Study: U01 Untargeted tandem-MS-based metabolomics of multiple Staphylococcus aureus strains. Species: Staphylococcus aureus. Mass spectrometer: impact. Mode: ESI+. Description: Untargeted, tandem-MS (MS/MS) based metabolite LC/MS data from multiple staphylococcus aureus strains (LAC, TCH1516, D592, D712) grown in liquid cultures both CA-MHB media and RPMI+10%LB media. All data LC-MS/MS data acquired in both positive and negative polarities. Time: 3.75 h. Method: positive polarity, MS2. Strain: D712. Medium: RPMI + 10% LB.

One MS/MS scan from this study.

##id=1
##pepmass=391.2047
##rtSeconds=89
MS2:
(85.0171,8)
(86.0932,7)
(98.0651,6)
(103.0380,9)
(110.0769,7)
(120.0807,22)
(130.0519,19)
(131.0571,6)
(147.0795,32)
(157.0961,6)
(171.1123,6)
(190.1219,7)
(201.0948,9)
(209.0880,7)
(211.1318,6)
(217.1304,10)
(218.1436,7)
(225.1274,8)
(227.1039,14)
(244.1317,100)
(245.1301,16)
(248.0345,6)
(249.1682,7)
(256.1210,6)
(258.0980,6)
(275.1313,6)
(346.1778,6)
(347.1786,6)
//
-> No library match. No confident formula. Small ions: 120.0807 C8H10N+, 103.0380 C4H7O3+.
